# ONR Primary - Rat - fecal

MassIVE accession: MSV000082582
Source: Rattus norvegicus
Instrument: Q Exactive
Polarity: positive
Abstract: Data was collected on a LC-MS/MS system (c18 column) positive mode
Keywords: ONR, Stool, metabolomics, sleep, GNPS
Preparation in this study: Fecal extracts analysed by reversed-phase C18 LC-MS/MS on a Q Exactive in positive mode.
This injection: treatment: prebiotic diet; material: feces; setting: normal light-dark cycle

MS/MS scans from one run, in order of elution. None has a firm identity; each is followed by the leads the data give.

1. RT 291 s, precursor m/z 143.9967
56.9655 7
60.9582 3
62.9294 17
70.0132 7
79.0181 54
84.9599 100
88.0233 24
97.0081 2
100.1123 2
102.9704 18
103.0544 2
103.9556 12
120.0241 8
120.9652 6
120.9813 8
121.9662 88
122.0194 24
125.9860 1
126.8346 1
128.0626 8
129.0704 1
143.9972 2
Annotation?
Likely inorganic or metal-containing ion. This scan alone may not settle the call. (p = 0.78)

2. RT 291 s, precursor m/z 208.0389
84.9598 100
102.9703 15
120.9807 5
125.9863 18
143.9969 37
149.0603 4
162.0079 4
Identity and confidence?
Reads as calcium adduct ion (CaC7H10N3O2+). (p = 0.80)

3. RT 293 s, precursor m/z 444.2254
95.0853 3
107.0854 3
109.1012 3
119.0853 3
121.1014 3
130.0652 17 C9H8N+
133.1015 2
147.1165 3
148.0732 34 C7H11NNaO+
149.0963 4
161.0950 2
169.0501 2
190.0838 3
202.0838 100 C10H13NNaO2+
238.1674 2
315.1676 45 C16H24N2NaO3+
327.1686 21 C17H24N2NaO3+
328.1702 2
378.2802 2
427.2845 4
433.9489 2
444.2259 95 C25H31N3NaO3+ precursor
Annotation?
Best ion formula, uncertain: C25H31N3NaO3+. (p = 0.89)

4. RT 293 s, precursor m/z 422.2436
81.0702 1
93.0699 1
108.0810 4 C7H10N+
109.1009 1
130.0652 100 C9H8N+
131.0687 5
145.1014 1
150.0916 1
168.1021 29 C9H14NO2+
180.1023 16 C10H14NO2+
275.1757 3
293.1541 1
293.1858 21 C16H25N2O3+
323.2389 2
341.2472 2
351.2326 1
375.1849 1
381.2017 7
393.1963 3
394.1992 3
405.2659 6
411.2038 2
Which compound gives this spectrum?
Ion C25H32N3O3+, likely [M+H]+ of C25H31N3O3; structure open. (p = 0.88)

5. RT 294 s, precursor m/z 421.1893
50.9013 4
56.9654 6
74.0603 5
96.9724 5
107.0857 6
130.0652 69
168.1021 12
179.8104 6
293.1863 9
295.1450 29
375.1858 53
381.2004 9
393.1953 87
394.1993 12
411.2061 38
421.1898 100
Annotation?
Losses from the precursor: CO to 393.1953. Low-mass fragments fit 130.0652 C9H8N+, 107.0857 C8H11+, 74.0603 C3H8NO+. Often a marker: 130.0652 (indole methylene); isomers are possible. Formula candidates: C28H25N2O2+ 0.13. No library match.

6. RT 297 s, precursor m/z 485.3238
95.0858 5 C7H11+
187.1465 6
197.1324 6 C15H17+
253.9888 6
413.3016 11 C25H42NaO3+
485.3233 100 C28H46NaO5+ precursor
Identity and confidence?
Best ion formula, uncertain: C28H46NaO5+. (p = 0.68)

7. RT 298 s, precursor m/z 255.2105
81.0701 4 C6H9+
95.0854 7 C7H11+
109.1013 14 C8H13+
117.9425 4
130.0655 7
130.8261 4
131.0857 7 C10H11+
133.1015 5 C10H13+
143.0856 5 C11H11+
145.1018 6 C11H13+
147.1174 6 C11H15+
157.1016 5 C12H13+
159.1167 14 C12H15+
171.1177 5 C13H15+
173.1328 23 C13H17+
185.1329 17 C14H17+
195.1384 30
199.1480 16 C15H19+
204.9334 4
213.1644 7 C16H21+
232.9274 7
255.2108 100 C19H27+ precursor
What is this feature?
Ion formula C19H27+; adduct and structure open. (p = 0.96)

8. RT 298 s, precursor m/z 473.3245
67.8995 5
69.0705 9 C5H9+
81.0702 12 C6H9+
85.0286 10 C4H5O2+
93.0701 7 C7H9+
95.0857 9 C7H11+
107.0852 9 C8H11+
109.1014 11 C8H13+
121.1015 13 C9H13+
133.1013 14 C10H13+
137.0963 7 C9H13O+
149.0959 9 C10H13O+
155.1070 14 C9H15O2+
165.0458 6
171.1179 7 C13H15+
175.1488 7 C13H19+
431.2796 26 C26H39O5+
432.2788 13
455.3166 9 C29H43O4+
473.3255 100 C29H45O5+ precursor
Best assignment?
Ion C29H45O5+, likely [M+H]+ of C29H44O5; structure open. This scan alone may not settle the call. (p = 0.81)

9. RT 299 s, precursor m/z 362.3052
58.0657 16 C3H8N+
67.0869 1
79.8740 2
90.0578 2
91.0544 50 C7H7+
131.0847 2
136.1010 2
138.1596 2
159.1167 2
164.1031 1
168.1411 2
270.2424 25 C16H32NO2+
312.6948 2
362.3056 100 C23H40NO2+ precursor
Annotation?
Likely C[N+](C)(CCCCCCCCCCCCCC(=O)O)Cc1ccccc1 or a close isomer (C23H40NO2, [M]+). (p = 0.76).
Possible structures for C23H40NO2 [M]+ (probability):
  C[N+](C)(CCCCCCCCCCCCCC(=O)O)Cc1ccccc1, p=76%
  other, p=24%

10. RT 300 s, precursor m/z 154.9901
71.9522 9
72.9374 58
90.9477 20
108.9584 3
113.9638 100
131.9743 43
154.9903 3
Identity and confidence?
Likely inorganic or metal-containing ion. (p = 0.80)

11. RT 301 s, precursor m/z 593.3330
108.0444 2
120.0813 1
124.0758 4 C7H10NO+
134.0966 2
136.1122 41 C9H14N+
140.0686 4
168.0653 11 C8H10NO3+
180.1020 100 C10H14NO2+
181.1055 4
195.7957 1
241.0185 1
259.1808 24 C16H23N2O+
260.1834 2
299.1751 24 C18H23N2O2+
300.1819 7 C15H26NO5+
301.1543 5 C17H21N2O3+
303.1711 2
347.1609 30 C18H23N2O5+
348.1628 1
421.1713 1
424.2589 2
468.2498 2
Annotation?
Tentatively Urobilinogen, CCC1=C(C)C(Cc2[nH]c(Cc3[nH]c(CC4NC(=O)C(C)=C4CC)c(C)c3CCC(=O)O)c(CCC(=O)O)c2C)NC1=O (C33H44N4O6, [M+H]+). (p = 0.61).
Possible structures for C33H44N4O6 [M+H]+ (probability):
  Urobilinogen, CCC1=C(C)C(Cc2[nH]c(Cc3[nH]c(CC4NC(=O)C(C)=C4CC)c(C)c3CCC(=O)O)c(CCC(=O)O)c2C)NC1=O, p=61%
  CCC1=C(C)C(Cc2[nH]c(Cc3[nH]c(CC4NC(=O)C(CC)=C4C)c(C)c3CCC(=O)O)c(CCC(=O)O)c2C)NC1=O, p=8%
  other, p=31%

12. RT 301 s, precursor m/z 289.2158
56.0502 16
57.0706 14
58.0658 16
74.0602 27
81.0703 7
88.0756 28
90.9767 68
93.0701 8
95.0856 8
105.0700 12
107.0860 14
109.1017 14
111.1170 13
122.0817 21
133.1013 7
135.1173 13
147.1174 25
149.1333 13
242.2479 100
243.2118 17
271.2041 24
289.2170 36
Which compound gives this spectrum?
Ion formula C19H29O2+; adduct and structure open. Much of the strong signal is not assigned to this ion.

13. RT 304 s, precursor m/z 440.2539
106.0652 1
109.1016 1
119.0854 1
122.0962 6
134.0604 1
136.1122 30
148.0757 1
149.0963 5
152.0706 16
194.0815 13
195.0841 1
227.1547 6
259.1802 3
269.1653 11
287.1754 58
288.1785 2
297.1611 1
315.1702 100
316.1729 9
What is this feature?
Formula candidates: C25H34N3O4+ 0.83. The first would be C25H33N3O4 as [M+H]+. Assuming C25H34N3O4+: main product ions: 315.1702 C18H23N2O3+, 287.1754 C17H23N2O2+, 269.1653 C17H21N2O+, 227.1547 C15H19N2+, 194.0815 C10H12NO3+, 152.0706 C8H10NO2+, 149.0963 C10H13O+, 136.1122 C9H14N+, 122.0962 C8H12N+. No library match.

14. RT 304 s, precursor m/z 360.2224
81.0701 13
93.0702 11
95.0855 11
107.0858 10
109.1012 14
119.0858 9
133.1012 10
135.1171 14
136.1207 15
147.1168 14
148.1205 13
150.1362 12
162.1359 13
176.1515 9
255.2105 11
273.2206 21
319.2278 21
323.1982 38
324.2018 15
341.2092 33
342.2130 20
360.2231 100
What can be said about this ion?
Losses from the precursor: H2O to 342.2130. Low-mass fragments fit 147.1168 C11H15+, 135.1171 C10H15+, 133.1012 C10H13+, 119.0858 C9H11+, 109.1012 C8H13+, 107.0858 C8H11+, 95.0855 C7H11+, 93.0702 C7H9+, 81.0701 C6H9+. No formula scored well. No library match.

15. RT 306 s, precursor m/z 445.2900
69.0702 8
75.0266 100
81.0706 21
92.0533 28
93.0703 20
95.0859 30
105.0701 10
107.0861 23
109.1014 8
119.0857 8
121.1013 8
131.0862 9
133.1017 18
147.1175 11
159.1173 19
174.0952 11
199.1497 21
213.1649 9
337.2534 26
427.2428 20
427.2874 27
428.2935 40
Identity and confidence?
Low-mass fragments fit 159.1173 C12H15+, 147.1175 C11H15+, 133.1017 C10H13+, 131.0862 C10H11+, 121.1013 C9H13+, 119.0857 C9H11+, 109.1014 C8H13+, 107.0861 C8H11+, 105.0701 C8H9+, 95.0859 C7H11+, 93.0703 C7H9+, 81.0706 C6H9+, 69.0702 C5H9+. No formula scored well. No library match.

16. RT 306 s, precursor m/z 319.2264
81.0701 34 C6H9+
93.0699 25 C7H9+
95.0855 53 C7H11+
105.0700 14 C8H9+
107.0857 15 C8H11+
109.1013 33 C8H13+
119.0858 26 C9H11+
121.1015 25 C9H13+
123.1168 30 C9H15+
133.1013 29 C10H13+
147.1168 13 C11H15+
149.0959 43 C10H13O+
149.1327 13 C11H17+
151.1122 29 C10H15O+
163.1119 15 C11H15O+
198.1351 14
216.1470 28
254.1990 23
255.2104 53 C19H27+
272.2093 63
273.2209 100 C19H29O+
301.2151 49
Identity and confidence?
Ion C20H31O3+, likely [M+H]+ of C20H30O3; structure open. (p = 0.85).
Possible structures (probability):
  Steviol, C=C1CC23CCC4C(C)(C(=O)O)CCCC4(C)C2CCC1(O)C3 as [M+H]+, p=28%
  Isosteviol, CC12CCC3C(CCC4C(C)(C(=O)O)CCCC34C)(CC1=O)C2 as [M+H]+, p=16%
  Pterokaurene L3, C=C1CC23CCC4C(C)(C(=O)O)CCCC4(C)C2(O)CCC1C3 as [M+H]+, p=16%
  7alpha-Hydroxykaur-16-en-19-oic acid, C=C1CC23CC1CCC2C1(C)CCCC(C)(C(=O)O)C1CC3O as [M+H]+, p=14%
  C=C1CCC2C(C)(C(=O)O)CCCC2(C)C1CCC(=CCO)CO as [M+H-H2O]+, p=9%
  other, p=17%

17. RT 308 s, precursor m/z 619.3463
148.0733 23 C7H11NNaO+
149.0773 1
184.0735 3
190.0839 1
202.0839 90 C10H13NNaO2+
203.0875 5
283.1791 1
315.1676 100
316.1711 9
327.1679 22
328.1709 2
619.3463 3 C33H48N4NaO6+ precursor
Annotation?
Likely Stercobilinogen, CCC1C(=O)NC(Cc2[nH]c(Cc3[nH]c(CC4NC(=O)C(C)C4CC)c(C)c3CCC(=O)O)c(CCC(=O)O)c2C)C1C (C33H48N4O6, [M+Na]+). (p = 0.77).
Possible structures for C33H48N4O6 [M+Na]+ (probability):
  Stercobilinogen, CCC1C(=O)NC(Cc2[nH]c(Cc3[nH]c(CC4NC(=O)C(C)C4CC)c(C)c3CCC(=O)O)c(CCC(=O)O)c2C)C1C, p=77%
  other, p=23%

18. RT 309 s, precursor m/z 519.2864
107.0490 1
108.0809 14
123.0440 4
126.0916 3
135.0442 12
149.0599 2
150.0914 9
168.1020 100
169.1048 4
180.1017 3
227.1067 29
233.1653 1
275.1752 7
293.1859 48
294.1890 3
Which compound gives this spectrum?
Low-mass fragments fit 150.0914 C9H12NO+, 108.0809 C7H10N+. Formula candidates: C28H43N2O5S+ 0.10; C31H39N2O5+ 0.10. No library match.

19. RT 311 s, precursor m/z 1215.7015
73.9613 5
81.9250 5
148.0732 11 C7H11NNaO+
163.9678 5
202.0839 68
216.2113 5
315.1678 100
327.1676 12
496.9455 7
Best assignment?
Best ion formula, uncertain: C66H96N8NaO12+. (p = 0.88).
Possible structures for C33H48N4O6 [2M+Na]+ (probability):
  Stercobilinogen, CCC1C(=O)NC(Cc2[nH]c(Cc3[nH]c(CC4NC(=O)C(C)C4CC)c(C)c3CCC(=O)O)c(CCC(=O)O)c2C)C1C, p=30%
  other, p=70%

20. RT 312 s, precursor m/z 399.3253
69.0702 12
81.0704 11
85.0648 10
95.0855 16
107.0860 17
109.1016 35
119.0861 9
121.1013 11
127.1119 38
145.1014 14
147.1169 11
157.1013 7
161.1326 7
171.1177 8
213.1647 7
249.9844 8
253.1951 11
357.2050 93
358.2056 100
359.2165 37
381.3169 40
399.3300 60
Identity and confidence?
Low-mass fragments fit 171.1177 C13H15+, 161.1326 C12H17+, 157.1013 C12H13+, 147.1169 C11H15+, 145.1014 C11H13+, 127.1119 C8H15O+, 121.1013 C9H13+, 119.0861 C9H11+, 109.1016 C8H13+, 107.0860 C8H11+, 95.0855 C7H11+, 85.0648 C5H9O+, 81.0704 C6H9+, 69.0702 C5H9+. No formula scored well. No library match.

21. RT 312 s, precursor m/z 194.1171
58.0656 17 C3H8N+
71.9522 7
81.0702 1
93.0700 1
95.0855 1
105.0701 1
107.0491 3 C7H7O+
107.0856 1
111.9685 2
112.9784 2
119.0857 2
129.9792 1
130.9890 4
133.1011 2 C10H13+
135.0441 60 C8H7O2+
135.1170 4 C10H15+
136.0477 2
147.1171 10
148.1203 3
149.1328 1
177.1275 1
194.1177 100 C11H16NO2+ precursor
Identity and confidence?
Ion C11H16NO2+, likely [M]+ of C11H16NO2; structure open. (p = 0.78).
Possible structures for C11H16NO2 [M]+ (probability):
  (4-carboxyphenyl)methyl-trimethylazanium, C[N+](C)(C)Cc1ccc(C(=O)O)cc1, p=48%
  (3-carboxyphenyl)methyl-trimethylazanium, C[N+](C)(C)Cc1cccc(C(=O)O)c1, p=3%
  other, p=49%

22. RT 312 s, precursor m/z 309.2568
81.0701 5 C6H9+
93.0701 5 C7H9+
95.0856 7 C7H11+
107.0856 9 C8H11+
109.1014 5 C8H13+
119.0856 4 C9H11+
121.1013 5 C9H13+
133.1010 4 C10H13+
145.1013 14 C11H13+
147.1170 9 C11H15+
149.1327 11 C11H17+
159.1169 7 C12H15+
161.1325 11 C12H17+
175.1482 3 C13H19+
187.1480 4 C14H19+
199.1482 12 C15H19+
201.1638 8 C15H21+
213.1638 11 C16H21+
215.1801 6 C16H23+
227.1794 6 C17H23+
253.1959 4 C19H25+
309.2574 100 C23H33+ precursor
What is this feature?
Best ion formula, uncertain: C23H33+. This scan alone may not settle the call. (p = 0.77)
